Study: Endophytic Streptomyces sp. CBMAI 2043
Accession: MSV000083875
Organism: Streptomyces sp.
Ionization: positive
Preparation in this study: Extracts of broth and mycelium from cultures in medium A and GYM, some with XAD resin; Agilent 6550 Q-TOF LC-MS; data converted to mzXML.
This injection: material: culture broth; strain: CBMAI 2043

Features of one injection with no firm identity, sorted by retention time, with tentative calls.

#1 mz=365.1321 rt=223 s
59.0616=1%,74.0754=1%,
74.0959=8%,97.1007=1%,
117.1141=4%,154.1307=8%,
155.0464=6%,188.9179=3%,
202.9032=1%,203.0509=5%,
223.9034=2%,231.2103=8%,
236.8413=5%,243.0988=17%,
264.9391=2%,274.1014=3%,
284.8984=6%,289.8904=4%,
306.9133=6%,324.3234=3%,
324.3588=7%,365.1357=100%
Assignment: Low-mass fragments fit 117.1141 C4H13N4+, 97.1007 C7H13+, 74.0959 C4H12N+. No formula scored well. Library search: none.

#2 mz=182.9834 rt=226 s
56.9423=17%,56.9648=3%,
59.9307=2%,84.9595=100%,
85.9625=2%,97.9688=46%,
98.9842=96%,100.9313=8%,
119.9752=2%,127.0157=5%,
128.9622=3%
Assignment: Reads as inorganic or metal-containing ion.

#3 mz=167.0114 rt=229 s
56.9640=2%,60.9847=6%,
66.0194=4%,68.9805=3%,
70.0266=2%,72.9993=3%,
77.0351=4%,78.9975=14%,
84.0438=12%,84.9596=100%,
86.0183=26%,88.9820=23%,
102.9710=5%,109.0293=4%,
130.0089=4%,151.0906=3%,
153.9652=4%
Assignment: Reads as inorganic or metal-containing ion.

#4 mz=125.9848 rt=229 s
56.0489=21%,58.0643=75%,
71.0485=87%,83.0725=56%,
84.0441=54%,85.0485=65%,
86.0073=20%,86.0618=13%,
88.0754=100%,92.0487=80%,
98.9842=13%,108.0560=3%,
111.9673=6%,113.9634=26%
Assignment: No formula scored well. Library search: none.

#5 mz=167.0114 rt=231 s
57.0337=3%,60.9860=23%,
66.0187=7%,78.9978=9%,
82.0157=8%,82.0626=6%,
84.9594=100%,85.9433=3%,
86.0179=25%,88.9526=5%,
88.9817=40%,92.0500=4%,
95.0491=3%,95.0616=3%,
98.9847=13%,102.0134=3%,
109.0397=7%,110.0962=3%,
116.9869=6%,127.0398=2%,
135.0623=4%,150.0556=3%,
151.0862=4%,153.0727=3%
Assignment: Reads as inorganic or metal-containing ion.

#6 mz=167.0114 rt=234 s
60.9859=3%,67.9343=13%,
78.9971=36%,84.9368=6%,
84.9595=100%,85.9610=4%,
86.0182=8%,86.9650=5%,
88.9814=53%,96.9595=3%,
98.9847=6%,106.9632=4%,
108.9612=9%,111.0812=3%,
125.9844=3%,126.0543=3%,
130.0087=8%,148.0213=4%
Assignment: Reads as inorganic or metal-containing ion.

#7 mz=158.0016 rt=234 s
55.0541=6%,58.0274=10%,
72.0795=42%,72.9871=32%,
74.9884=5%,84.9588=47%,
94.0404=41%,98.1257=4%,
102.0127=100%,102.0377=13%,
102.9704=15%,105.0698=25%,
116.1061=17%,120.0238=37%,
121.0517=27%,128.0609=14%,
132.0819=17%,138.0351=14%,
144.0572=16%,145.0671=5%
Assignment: No formula scored well. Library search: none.

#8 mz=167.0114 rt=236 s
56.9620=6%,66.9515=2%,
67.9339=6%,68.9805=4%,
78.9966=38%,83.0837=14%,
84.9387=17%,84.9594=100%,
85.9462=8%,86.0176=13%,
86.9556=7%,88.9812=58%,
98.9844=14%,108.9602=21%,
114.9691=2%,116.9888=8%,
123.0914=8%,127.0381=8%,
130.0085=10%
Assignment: Reads as inorganic or metal-containing ion.

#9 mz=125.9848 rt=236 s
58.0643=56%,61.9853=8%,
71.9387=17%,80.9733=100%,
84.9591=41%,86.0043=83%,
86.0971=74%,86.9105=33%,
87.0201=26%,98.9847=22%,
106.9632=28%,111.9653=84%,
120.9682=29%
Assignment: Reads as inorganic or metal-containing ion.

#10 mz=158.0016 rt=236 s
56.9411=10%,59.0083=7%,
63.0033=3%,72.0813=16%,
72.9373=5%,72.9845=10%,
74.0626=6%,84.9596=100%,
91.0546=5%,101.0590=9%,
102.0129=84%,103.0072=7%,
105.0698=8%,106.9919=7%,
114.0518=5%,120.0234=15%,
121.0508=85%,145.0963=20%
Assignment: No formula scored well. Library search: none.

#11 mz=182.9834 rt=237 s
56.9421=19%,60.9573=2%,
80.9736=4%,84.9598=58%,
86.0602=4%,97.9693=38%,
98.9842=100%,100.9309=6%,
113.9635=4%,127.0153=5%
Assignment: Reads as inorganic or metal-containing ion.

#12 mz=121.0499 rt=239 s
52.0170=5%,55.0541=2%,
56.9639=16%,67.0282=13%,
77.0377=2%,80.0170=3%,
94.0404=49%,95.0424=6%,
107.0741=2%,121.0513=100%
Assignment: Ion C5H5N4+, likely [M+H]+ of C5H4N4; structure open. This spectrum alone may not be enough to confirm it.
Peak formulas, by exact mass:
67.0282 C3H3N2+ (loss of C2H2N2)
94.0404 C4H4N3+ (loss of HCN)
121.0513 precursor
Candidates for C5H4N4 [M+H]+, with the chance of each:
Purine, c1ncc2nc[nH]c2n1: 0.51
something else: 0.49

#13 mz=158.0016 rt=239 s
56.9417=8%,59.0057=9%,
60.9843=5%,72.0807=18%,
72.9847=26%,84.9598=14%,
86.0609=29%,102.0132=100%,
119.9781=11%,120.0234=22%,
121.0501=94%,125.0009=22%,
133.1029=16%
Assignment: No formula scored well. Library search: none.

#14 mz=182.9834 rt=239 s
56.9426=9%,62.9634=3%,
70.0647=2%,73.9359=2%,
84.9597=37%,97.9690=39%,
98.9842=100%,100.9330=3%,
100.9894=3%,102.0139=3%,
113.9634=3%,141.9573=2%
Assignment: Reads as inorganic or metal-containing ion.

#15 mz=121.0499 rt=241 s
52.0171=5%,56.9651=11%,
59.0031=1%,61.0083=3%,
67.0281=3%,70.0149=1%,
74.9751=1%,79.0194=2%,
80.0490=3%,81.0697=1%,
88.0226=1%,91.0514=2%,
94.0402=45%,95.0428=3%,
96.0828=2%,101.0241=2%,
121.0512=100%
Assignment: Best ion formula, uncertain: C5H5N4+. This spectrum alone may not be enough to confirm it.
Peak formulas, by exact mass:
94.0402 C4H4N3+ (loss of HCN)
121.0512 precursor
Candidates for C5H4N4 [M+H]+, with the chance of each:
Purine, c1ncc2nc[nH]c2n1: 0.51
something else: 0.49

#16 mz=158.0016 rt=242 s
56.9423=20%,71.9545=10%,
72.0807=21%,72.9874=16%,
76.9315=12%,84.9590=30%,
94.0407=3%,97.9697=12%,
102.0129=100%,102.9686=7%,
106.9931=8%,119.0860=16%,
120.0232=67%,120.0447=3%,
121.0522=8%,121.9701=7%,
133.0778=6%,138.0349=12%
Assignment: No formula scored well. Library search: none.
